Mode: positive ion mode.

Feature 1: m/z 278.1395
79.0545:63[C6H7+] 81.0701:999[C6H9+] 86.0967:11 89.0600:16 99.0808:10 127.0748:15 133.0490:11 133.0862:12 134.0962:21 141.0911:124[C8H13O2+] 157.0495:87[C7H9O4+] 158.0532:149 172.1332:46 174.1279:357[C12H16N+] 179.1181:13 201.1121:268[C10H17O4+ loss of C5H3N] 207.1137:17 217.9765:12 246.1689:15 263.1151:16 278.1388:245[precursor]
Annotation?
Best ion formula, uncertain: C15H20NO4+. This scan alone may not settle the call. Confidence 0.75. Eluted at 3.2 min.

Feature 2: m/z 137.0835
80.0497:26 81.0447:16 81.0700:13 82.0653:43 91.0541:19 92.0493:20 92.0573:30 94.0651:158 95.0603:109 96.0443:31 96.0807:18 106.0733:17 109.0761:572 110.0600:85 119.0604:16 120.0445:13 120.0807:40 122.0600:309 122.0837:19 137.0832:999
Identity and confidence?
By mass alone: 120.0807 C8H10N+, 109.0761 C6H9N2+, 95.0603 C5H7N2+, 94.0651 C6H8N+, 82.0653 C5H8N+. Eluted at 0.7 min.

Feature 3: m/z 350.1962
99.0442:68[C5H7O2+] 103.0390:47[C4H7O3+] 131.0704:928[C6H11O3+] 158.0967:10 160.1122:64[C11H14N+] 172.1122:43[C12H14N+] 188.1434:14 219.1257:49 230.1539:18 232.1335:115[C14H18NO2+] 250.1441:51[C14H20NO3+] 272.1643:27 290.1750:579[C17H24NO3+ loss of C2H4O2] 350.1966:999[precursor]
Which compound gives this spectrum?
Ion C19H28NO5+, likely [M+H]+ of C19H27NO5; structure open. Confidence 0.75. Eluted at 4.3 min.

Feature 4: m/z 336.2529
80.9479:26 86.0602:20[C4H8NO+] 224.1284:377[C12H18NO3+] 241.9188:24 251.1071:85 336.2533:999[precursor]
Annotation?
Ion C20H34NO3+, likely [M+H]+ of C20H33NO3; structure open. Confidence 0.71. Eluted at 6.3 min.

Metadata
Organism: Homo sapiens
MS platform: Q Exactive
Clinical group: no disease reported
Material: tooth powder
Extract: methanol-water (1:1)
Method: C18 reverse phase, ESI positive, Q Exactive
Title: phase2 1000 teeth
Keywords: Teeth, Stains
MassIVE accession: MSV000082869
